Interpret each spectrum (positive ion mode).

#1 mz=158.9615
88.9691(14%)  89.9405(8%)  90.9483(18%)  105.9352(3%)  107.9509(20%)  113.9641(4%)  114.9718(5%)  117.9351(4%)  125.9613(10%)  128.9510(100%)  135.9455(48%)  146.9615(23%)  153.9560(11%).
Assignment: Likely inorganic or metal-containing ion. Estimated probability 0.80. Eluted at 0.3 min.

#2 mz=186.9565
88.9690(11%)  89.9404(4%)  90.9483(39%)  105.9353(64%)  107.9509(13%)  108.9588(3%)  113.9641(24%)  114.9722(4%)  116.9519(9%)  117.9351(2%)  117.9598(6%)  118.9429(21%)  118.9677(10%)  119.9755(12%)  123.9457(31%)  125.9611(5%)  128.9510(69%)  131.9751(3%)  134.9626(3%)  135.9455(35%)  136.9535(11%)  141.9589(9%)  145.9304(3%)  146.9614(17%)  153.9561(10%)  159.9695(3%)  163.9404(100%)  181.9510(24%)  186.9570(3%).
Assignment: Likely inorganic or metal-containing ion. Estimated probability 0.80. Eluted at 0.3 min.

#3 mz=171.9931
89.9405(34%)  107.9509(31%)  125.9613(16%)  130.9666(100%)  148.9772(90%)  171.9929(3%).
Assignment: Likely inorganic or metal-containing ion. Estimated probability 0.80. Eluted at 0.3 min.

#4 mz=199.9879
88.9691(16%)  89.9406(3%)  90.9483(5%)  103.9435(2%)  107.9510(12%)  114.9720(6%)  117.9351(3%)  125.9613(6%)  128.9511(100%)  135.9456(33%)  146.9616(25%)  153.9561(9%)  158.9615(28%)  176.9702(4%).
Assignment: Likely inorganic or metal-containing ion. Estimated probability 0.80. Eluted at 0.3 min.

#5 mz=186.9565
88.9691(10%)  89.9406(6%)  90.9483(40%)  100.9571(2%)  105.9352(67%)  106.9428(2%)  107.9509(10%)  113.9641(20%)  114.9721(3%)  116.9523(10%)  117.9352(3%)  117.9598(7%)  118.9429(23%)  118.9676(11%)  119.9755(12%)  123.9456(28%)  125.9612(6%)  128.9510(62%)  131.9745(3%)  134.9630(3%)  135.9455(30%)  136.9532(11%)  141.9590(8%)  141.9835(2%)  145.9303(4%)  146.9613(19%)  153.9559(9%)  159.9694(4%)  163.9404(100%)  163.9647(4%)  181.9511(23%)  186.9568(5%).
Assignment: Likely inorganic or metal-containing ion. Estimated probability 0.80. Eluted at 0.4 min.

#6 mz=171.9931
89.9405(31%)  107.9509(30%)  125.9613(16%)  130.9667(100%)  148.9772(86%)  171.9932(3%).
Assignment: Likely inorganic or metal-containing ion. Estimated probability 0.80. Eluted at 0.4 min.

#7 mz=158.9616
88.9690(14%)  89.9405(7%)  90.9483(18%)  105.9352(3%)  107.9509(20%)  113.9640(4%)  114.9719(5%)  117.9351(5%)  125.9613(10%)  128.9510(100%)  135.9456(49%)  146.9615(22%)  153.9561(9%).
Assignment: Likely inorganic or metal-containing ion. Estimated probability 0.80. Eluted at 0.5 min.

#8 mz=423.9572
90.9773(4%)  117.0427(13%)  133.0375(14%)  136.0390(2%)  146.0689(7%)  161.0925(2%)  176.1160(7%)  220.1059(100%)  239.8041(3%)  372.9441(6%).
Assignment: Likely inorganic or metal-containing ion. This scan alone may not settle the call. Estimated probability 0.77. Eluted at 0.5 min.

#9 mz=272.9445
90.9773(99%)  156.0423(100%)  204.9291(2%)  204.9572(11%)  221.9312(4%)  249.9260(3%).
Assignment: Likely inorganic or metal-containing ion. This scan alone may not settle the call. Estimated probability 0.78. Eluted at 0.6 min.

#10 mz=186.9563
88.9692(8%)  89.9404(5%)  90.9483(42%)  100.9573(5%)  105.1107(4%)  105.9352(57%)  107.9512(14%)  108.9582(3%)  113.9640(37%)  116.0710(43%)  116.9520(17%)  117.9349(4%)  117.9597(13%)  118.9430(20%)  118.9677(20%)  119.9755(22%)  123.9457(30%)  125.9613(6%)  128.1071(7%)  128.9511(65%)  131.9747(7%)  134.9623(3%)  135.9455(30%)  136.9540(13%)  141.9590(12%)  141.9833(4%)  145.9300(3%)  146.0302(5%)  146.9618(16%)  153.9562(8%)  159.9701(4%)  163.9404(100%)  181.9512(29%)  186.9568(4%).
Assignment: Likely inorganic or metal-containing ion. Estimated probability 0.80. Eluted at 0.6 min.

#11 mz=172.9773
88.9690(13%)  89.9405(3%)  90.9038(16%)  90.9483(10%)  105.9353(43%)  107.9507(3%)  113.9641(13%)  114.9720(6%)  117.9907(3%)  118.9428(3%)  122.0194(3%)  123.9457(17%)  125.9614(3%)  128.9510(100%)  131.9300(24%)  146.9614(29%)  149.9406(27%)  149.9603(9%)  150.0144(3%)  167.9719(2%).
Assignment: Likely inorganic or metal-containing ion. Estimated probability 0.80. Eluted at 0.7 min.

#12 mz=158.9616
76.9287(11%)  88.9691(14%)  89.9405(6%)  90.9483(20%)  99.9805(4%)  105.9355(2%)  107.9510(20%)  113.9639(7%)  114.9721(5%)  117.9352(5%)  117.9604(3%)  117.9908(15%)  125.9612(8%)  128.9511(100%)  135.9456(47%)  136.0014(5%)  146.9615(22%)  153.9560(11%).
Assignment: Likely inorganic or metal-containing ion. Estimated probability 0.80. Eluted at 0.8 min.

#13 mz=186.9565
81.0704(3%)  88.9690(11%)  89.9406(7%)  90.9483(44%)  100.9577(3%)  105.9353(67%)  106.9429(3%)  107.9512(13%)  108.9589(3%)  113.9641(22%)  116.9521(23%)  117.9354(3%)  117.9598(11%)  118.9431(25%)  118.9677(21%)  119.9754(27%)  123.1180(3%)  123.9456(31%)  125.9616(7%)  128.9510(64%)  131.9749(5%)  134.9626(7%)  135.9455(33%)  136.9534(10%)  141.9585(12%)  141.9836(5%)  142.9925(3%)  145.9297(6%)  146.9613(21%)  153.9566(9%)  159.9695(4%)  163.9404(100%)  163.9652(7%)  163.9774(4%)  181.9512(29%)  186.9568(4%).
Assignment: Likely inorganic or metal-containing ion. Estimated probability 0.80. Eluted at 0.9 min.

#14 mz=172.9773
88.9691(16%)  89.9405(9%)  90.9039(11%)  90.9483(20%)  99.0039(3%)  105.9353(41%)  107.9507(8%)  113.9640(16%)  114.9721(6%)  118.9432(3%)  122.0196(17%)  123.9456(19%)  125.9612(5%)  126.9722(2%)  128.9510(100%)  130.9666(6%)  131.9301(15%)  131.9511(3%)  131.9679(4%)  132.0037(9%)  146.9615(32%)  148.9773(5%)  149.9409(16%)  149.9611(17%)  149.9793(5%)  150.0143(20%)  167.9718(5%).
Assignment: Likely inorganic or metal-containing ion. Estimated probability 0.80. Eluted at 0.9 min.

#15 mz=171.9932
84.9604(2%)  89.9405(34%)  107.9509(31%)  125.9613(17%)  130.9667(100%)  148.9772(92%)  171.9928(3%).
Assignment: Likely inorganic or metal-containing ion. Estimated probability 0.80. Eluted at 0.9 min.

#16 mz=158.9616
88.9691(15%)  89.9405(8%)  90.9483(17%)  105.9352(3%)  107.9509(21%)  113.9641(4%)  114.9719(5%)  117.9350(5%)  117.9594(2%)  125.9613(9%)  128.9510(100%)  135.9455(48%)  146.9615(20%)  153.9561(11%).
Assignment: Likely inorganic or metal-containing ion. Estimated probability 0.80. Eluted at 0.9 min.

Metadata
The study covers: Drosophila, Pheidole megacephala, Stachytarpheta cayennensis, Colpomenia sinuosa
Acquired on: Q Exactive
Extract: methanol-water (4:1)
Method: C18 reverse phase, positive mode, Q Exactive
Latitude and longitude as deposited: 21.64 N, 158.07 W
Material: insect
Data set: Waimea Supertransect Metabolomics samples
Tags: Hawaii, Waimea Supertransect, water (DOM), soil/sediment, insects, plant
